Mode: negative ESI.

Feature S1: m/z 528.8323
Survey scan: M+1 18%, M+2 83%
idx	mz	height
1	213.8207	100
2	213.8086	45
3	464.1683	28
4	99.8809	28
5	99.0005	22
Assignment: Reads as inorganic or metal-containing ion. (p = 0.65). tR 54 s. Energy setting: 30.

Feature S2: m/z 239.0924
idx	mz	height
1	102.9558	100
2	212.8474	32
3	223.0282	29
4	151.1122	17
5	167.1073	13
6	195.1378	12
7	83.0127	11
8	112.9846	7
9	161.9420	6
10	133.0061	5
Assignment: Composition C12H15O5-; not identified further. This scan alone may not settle the call. Some main peaks are unassigned, so the spectrum may be mixed. The spectrum may be mixed. tR 54 s. Energy setting: 30.

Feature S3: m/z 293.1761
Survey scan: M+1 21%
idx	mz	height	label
1	236.1053	100	C13H16O4-•
2	221.1544	59	C14H21O2- (loss of C3H4O2)
3	112.9848	33
4	293.1797	28
5	277.8488	25
6	193.2445	20
7	264.8285	19
8	62.9364	18
9	136.9142	18
10	53.0415	17
Assignment: Tentative composition C17H25O4-. (p = 0.82). tR 54 s. Energy setting: 30.

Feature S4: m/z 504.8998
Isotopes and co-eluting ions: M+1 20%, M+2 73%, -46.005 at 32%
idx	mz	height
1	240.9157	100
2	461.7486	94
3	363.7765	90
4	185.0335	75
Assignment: Reads as inorganic or metal-containing ion. (p = 0.65). tR 55 s. Energy setting: 30.

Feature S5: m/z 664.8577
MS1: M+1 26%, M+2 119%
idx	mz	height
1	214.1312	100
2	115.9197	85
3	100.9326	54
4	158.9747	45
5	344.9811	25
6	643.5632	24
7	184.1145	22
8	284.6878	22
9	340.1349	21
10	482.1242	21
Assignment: Reads as inorganic or metal-containing ion. (p = 0.65). tR 55 s. Energy setting: 30.

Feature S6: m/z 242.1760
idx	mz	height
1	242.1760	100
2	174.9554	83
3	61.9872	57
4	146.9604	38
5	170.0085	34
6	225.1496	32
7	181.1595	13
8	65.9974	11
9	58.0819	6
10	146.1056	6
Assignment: Tentative composition C13H24NO3-. This spectrum alone may not be enough to confirm it. The spectrum may be mixed. tR 55 s. Energy setting: 30.

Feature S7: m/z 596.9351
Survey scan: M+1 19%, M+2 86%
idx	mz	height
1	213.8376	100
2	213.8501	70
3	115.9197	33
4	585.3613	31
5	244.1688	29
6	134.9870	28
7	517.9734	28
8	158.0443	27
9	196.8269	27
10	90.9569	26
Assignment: Reads as inorganic or metal-containing ion. (p = 0.65). tR 55 s. Energy setting: 30.

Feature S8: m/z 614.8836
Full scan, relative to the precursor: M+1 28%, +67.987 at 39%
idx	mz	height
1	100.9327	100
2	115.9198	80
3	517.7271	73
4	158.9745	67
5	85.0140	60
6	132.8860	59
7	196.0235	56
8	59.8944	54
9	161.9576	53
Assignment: Reads as inorganic or metal-containing ion. (p = 0.65). tR 56 s. Energy setting: 30.

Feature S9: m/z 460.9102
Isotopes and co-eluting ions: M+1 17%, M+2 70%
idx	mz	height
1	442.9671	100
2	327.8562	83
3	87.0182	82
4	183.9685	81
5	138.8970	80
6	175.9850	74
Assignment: Reads as inorganic or metal-containing ion. (p = 0.65). tR 56 s. Energy setting: 30.

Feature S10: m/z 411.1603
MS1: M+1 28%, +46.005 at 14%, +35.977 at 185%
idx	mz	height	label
1	210.8192	100
2	199.0762	45	C13H11O2-
3	317.1183	44	C21H17O3- (loss of C6H6O)
4	211.0755	41	C14H11O2-
5	305.1191	18
6	241.7984	10
7	190.2115	10
8	159.0974	10
9	386.6713	9
10	54.0624	8
Assignment: Tentative composition C27H23O4-. This scan alone may not settle the call. (p = 0.73). tR 57 s. Energy setting: 30.

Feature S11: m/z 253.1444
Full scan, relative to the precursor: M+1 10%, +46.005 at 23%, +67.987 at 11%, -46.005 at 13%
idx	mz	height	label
1	209.1542	100	C13H21O2- (loss of CO2)
2	161.9473	11
3	60.9101	10
4	66.0662	10
5	182.9758	9
Assignment: Tentative composition C14H21O4-. (p = 0.64). tR 57 s. Energy setting: 30.

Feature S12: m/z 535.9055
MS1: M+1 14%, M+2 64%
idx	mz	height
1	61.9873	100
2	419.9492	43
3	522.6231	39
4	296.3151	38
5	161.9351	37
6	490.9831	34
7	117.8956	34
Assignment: Reads as inorganic or metal-containing ion. (p = 0.65). tR 57 s. Energy setting: 30.

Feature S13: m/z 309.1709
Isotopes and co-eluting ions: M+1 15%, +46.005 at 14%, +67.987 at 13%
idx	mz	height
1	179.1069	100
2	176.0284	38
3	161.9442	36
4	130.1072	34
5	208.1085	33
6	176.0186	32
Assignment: Tentative composition C17H25O5-. Some main peaks are unassigned, so the spectrum may be mixed. tR 58 s. Energy setting: 30.

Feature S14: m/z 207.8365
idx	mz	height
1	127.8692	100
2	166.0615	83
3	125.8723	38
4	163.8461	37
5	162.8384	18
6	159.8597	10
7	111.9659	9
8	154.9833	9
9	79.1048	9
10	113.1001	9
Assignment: Reads as inorganic or metal-containing ion. (p = 0.80). tR 59 s. Energy setting: 30.

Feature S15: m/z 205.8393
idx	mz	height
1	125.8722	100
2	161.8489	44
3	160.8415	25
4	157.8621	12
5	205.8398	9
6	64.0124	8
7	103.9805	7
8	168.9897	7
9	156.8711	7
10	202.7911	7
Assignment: Reads as inorganic or metal-containing ion. (p = 0.80). tR 59 s. Energy setting: 30.

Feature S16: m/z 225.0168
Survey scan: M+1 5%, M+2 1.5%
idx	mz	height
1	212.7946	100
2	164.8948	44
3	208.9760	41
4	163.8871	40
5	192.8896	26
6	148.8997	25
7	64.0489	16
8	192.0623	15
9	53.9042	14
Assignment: Reads as inorganic or metal-containing ion. (p = 0.65). tR 59 s. Energy setting: 30.

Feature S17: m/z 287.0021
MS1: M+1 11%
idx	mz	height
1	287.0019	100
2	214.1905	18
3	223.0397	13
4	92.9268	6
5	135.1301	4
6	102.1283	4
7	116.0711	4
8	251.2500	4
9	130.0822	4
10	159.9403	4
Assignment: Tentative composition C14H7O5S-. tR 59 s. Energy setting: 30.

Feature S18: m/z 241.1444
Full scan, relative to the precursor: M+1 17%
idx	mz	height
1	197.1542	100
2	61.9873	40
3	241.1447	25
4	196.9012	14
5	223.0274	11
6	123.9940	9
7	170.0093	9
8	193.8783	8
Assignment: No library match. No formula scored well. Mass differences fit CO2 to 197.1542. tR 60 s. Energy setting: 30.

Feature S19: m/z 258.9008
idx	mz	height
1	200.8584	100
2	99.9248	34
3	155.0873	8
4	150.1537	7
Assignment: Reads as inorganic or metal-containing ion. (p = 0.65) The spectrum may be mixed. tR 61 s. Energy setting: 30.

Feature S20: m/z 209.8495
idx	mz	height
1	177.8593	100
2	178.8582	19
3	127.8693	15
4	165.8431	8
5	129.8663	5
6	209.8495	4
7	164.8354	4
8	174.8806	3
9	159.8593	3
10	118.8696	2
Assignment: Reads as inorganic or metal-containing ion. (p = 0.80) The spectrum may be mixed. tR 61 s. Energy setting: 30.

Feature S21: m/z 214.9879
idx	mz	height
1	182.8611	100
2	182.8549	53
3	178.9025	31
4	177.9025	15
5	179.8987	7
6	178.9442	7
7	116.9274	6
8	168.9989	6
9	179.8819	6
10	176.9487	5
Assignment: Reads as inorganic or metal-containing ion. (p = 0.80) The spectrum may be mixed. tR 62 s. Energy setting: 30.

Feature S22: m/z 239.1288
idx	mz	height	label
1	151.1120	100	C10H15O- (loss of C3H4O3)
2	195.1385	69	C12H19O2- (loss of CO2)
3	83.0128	62	C4H3O2-
4	223.0278	61
5	154.0627	21	C8H10O3-•
6	167.1069	21	C10H15O2- (loss of C3H4O2)
7	194.9056	17
8	239.1287	12	C13H19O4- precursor
9	167.1434	9	C11H19O- (loss of C2O3)
10	138.0316	9
Assignment: Ion C13H19O4-, likely [M-H]- of C13H20O4; structure open. (p = 0.79) The spectrum may be mixed. tR 62 s. Energy setting: 30.

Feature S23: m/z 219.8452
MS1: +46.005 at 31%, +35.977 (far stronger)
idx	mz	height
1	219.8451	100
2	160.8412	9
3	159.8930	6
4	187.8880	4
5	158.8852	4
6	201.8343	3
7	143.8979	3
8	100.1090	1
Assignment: Reads as inorganic or metal-containing ion. (p = 0.80). tR 63 s. Energy setting: 30.

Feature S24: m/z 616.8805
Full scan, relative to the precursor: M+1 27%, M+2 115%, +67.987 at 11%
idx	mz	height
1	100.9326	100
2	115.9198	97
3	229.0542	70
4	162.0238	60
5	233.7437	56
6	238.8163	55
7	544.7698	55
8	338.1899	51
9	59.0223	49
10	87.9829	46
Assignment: Reads as inorganic or metal-containing ion. (p = 0.65). tR 63 s. Energy setting: 30.

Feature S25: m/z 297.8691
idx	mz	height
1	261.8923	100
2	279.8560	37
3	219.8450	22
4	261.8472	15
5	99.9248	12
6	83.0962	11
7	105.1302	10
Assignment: Reads as inorganic or metal-containing ion. (p = 0.65). tR 64 s. Energy setting: 30.

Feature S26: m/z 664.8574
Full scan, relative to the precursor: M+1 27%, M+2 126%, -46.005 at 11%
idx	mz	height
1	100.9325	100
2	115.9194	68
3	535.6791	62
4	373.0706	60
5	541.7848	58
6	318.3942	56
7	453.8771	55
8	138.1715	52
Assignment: Reads as inorganic or metal-containing ion. (p = 0.65). tR 66 s. Energy setting: 30.

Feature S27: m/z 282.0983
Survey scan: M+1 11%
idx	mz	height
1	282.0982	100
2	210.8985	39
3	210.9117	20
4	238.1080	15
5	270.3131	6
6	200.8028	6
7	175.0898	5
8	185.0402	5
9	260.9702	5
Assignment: Composition C13H16NO6-; not identified further. This scan alone may not settle the call. tR 67 s. Energy setting: 30.

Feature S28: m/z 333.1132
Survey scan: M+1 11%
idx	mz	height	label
1	333.1131	100	C21H17O4- precursor
2	227.0709	67	C14H11O3-
3	121.0285	50	C7H5O2-
4	239.0710	33	C15H11O3- (loss of C6H6O)
5	93.0333	28
6	158.9747	26
7	238.1479	23
8	125.0783	22
9	59.0417	20
Assignment: Tentative composition C21H17O4-. This scan alone may not settle the call. (p = 0.88). tR 67 s. Energy setting: 30.

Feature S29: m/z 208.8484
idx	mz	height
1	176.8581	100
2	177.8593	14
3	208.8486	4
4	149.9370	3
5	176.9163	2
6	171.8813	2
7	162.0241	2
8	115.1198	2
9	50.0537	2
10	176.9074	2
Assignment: Reads as inorganic or metal-containing ion. (p = 0.80) The spectrum may be mixed. tR 68 s. Energy setting: 30.

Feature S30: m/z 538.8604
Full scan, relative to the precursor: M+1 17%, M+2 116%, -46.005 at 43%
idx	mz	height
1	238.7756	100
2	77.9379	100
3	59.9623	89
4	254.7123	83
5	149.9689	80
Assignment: Reads as inorganic or metal-containing ion. (p = 0.65). tR 69 s. Energy setting: 30.

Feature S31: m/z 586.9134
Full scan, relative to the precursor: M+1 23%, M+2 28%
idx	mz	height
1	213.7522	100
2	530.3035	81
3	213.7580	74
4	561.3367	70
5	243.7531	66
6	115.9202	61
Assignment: Reads as inorganic or metal-containing ion. (p = 0.65). tR 69 s. Energy setting: 30.

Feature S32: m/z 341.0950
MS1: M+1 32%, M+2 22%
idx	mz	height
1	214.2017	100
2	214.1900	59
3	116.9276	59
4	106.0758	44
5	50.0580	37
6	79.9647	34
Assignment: Composition C20H18ClO3-; not identified further. This ion alone may not settle the call. Some main peaks are unassigned, so the spectrum may be mixed. tR 70 s. Energy setting: 30.

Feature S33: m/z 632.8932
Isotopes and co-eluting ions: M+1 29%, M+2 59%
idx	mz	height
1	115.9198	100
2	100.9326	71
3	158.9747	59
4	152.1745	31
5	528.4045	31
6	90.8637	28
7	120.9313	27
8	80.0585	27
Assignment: Reads as inorganic or metal-containing ion. (p = 0.65). tR 75 s. Energy setting: 30.

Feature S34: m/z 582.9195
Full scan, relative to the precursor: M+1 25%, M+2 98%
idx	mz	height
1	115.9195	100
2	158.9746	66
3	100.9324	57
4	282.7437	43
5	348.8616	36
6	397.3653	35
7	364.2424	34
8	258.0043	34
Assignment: Reads as inorganic or metal-containing ion. (p = 0.65). tR 75 s. Energy setting: 30.

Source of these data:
Instrument: Thermo Q Exactive HF-X Orbitrap
Study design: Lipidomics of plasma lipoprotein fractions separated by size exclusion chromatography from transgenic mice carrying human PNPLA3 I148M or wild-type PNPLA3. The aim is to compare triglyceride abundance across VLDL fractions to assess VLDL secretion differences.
Run type: pooled QC
Method: reversed phase C30, polarity switching
Run details: sec fraction: QC Pool; sample source: Plasma VLDL Fraction; material: Blood (plasma)
Study: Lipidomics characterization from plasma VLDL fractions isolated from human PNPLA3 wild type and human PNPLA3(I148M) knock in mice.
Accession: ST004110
